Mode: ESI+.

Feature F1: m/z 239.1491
Strong at m/z 89.060 [C4H9O2+], 133.086 [C6H13O3+], 222.113.
Medium at m/z 84.960, 117.055 [C5H9O3+].
Weak at m/z 50.921, 51.900, 59.066, 73.029 [C3H5O2+], 87.044 [C4H7O2+], 141.140, 195.124 [C8H19O5+ (C2H4O lost)], 216.054, 218.250.
What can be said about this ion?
[M+H]+ of C10H22O6; best candidate, uncertain: pentaethylene glycol, OCCOCCOCCOCCOCCO. Confidence 0.57. RT 1.3 min.
Chance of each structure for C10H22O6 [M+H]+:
- pentaethylene glycol, OCCOCCOCCOCCOCCO (57%)
- other (43%)

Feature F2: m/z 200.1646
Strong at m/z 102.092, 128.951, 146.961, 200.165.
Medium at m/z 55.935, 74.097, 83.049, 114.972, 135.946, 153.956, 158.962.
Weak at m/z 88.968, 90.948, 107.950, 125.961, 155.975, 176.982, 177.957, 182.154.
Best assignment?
The ion is C11H22NO2+. RT 1.3 min.

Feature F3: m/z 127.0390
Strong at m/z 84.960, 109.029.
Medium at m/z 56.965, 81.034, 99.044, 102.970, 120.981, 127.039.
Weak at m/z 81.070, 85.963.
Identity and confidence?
The ion is C6H7O3+. Much of the strong signal is not assigned to this ion. RT 1.4 min.

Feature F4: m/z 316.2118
Strong at m/z 216.123 [C10H18NO4+], 316.212 [precursor].
Medium at m/z 116.107 [C6H14NO+], 159.065 [C7H11O4+], 176.092 [C7H14NO4+].
Weak at m/z 58.066 [C3H8N+], 84.081 [C5H10N+], 85.065 [C5H9O+], 99.044 [C5H7O2+], 102.091 [C5H12NO+], 115.039 [C5H7O3+], 123.117 [C9H15+], 217.127.
Which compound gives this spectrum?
[M+H]+ of C16H29NO5; best candidate, uncertain: COC(=O)CCC(=O)OCCN1C(C)(C)CC(O)CC1(C)C. Confidence 0.65. RT 1.4 min.
Chance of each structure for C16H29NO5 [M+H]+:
- COC(=O)CCC(=O)OCCN1C(C)(C)CC(O)CC1(C)C (65%)
- C=C(CC(=O)OC)OOCCN1C(C)(C)CC(O)CC1(C)C (6%)
- COC(=O)CCC(=O)OCCN1C(C)(C)CCC(O)C1(C)C (3%)
- other (26%)

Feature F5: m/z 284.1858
Strong at m/z 202.108 [C9H16NO4+ (C6H10 lost)].
Medium at m/z 145.050 [C6H9O4+], 284.187 [precursor].
Weak at m/z 58.066 [C3H8N+], 74.931, 89.060, 133.086, 239.150, 256.831.
What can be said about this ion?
Tentative composition C15H26NO4+. Confidence 0.68. RT 1.4 min.

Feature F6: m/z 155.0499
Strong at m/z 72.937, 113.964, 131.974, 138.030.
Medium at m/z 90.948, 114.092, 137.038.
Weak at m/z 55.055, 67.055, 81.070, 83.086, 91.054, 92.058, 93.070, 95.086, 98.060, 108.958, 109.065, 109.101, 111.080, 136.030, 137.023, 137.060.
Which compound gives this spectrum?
Tentative composition C6H12NaOS+. This ion alone may not settle the call. Much of the strong signal is not assigned to this ion. RT 1.4 min.

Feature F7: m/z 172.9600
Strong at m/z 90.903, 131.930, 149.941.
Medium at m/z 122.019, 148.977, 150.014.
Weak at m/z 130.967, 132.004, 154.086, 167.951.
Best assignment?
Reads as inorganic or metal-containing ion. Confidence 0.80. RT 1.4 min.

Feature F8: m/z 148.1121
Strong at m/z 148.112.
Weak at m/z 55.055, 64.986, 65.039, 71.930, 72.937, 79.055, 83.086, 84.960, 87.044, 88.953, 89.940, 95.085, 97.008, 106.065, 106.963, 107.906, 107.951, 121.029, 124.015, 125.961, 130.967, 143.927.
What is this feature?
Tentative composition C10H14N+. May be an in-source fragment. RT 1.4 min.

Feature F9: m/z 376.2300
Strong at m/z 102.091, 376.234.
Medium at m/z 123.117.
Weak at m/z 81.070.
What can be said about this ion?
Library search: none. Formula candidates: C16H35NNaO7+ (score 0.52, explains 84%); C22H34NO2S+ (score 0.48, explains 88%). The first would be C16H35NO7 as [M+Na]+. If C16H35NNaO7+: fragment formulas: 123.117 C9H15+, 102.091 C5H12NO+, 81.070 C6H9+. RT 1.5 min.

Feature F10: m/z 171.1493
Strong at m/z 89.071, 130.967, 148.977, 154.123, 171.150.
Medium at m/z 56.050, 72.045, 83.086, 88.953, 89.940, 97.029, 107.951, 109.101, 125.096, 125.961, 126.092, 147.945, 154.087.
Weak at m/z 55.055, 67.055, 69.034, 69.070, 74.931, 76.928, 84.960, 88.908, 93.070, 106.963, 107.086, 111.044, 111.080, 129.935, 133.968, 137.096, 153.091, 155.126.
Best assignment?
C9H19N2O+; most likely C9H18N2O as [M+H]+. No structure assigned. Much of the strong signal is not assigned to this ion. RT 1.5 min.

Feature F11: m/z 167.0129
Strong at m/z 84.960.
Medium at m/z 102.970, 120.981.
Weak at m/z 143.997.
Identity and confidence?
Likely calcium adduct ion: CaC5H7N2O2+. Confidence 0.89. RT 1.5 min.

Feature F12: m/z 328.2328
Strong at m/z 89.060 [C4H9O2+], 133.086 [C6H13O3+], 178.123 [C11H16NO+], 283.175 [C12H27O7+ (C2H7N lost)].
Medium at m/z 124.076, 152.107 [C9H14NO+], 177.113 [C8H17O4+].
Weak at m/z 195.123 [C8H19O5+], 239.150 [C10H23O6+ (C4H11NO lost)], 284.178, 328.234 [precursor].
Best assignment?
Tentative composition C14H34NO7+. Likely class: Organooxygen compounds. Confidence 0.90. RT 1.5 min.

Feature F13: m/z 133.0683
Strong at m/z 74.931, 133.068 [precursor].
Medium at m/z 55.055 [C4H7+ (C2H6OS lost)], 62.990 [CH3OS+ (C5H10 lost)], 77.006 [C2H5OS+ (C4H8 lost)], 83.086 [C6H11+ (H2OS lost)].
Weak at m/z 71.086 [C5H11+ (CH2OS lost)], 72.938, 73.011 [C3H5S+ (C3H8O lost)], 81.070 [C6H9+ (H4OS lost)], 92.900, 99.003, 105.070, 122.019.
Which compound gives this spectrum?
Tentative composition C6H13OS+. Confidence 0.70. RT 1.5 min.
Chance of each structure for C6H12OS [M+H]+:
- 1-sulfinylhexane, CCCCCC=S=O (17%)
- 3-methyl-1-sulfinylpentane, CCC(C)CC=S=O (4%)
- other (79%)

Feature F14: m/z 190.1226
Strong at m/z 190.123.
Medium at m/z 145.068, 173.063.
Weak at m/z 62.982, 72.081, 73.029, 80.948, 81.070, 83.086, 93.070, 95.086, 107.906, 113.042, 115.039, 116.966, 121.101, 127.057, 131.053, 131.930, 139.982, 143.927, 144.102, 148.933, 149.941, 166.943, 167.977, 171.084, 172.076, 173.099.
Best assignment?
The ion is C12H16NO+. A better scan would help confirm this. RT 1.5 min.

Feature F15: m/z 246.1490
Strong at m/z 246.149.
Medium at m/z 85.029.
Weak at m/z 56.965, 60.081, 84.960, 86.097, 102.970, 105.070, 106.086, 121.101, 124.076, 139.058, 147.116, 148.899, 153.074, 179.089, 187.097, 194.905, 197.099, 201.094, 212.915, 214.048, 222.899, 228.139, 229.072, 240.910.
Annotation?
Tentative composition C15H20NO2+. RT 1.5 min.

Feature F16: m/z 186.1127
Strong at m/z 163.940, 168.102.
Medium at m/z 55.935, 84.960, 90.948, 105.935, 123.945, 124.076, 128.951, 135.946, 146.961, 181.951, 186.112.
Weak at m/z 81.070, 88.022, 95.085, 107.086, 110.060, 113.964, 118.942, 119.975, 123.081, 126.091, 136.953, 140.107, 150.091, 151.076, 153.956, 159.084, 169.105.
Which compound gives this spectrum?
C9H16NO3+; most likely C9H15NO3 as [M+H]+. No structure assigned. RT 1.5 min.

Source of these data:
Source given for the study: environmental samples
Mass spectrometer: Q Exactive
Preparation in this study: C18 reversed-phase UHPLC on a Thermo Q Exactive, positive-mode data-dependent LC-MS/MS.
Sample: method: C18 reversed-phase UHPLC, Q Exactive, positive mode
Study: EMP 500 Metabolomics
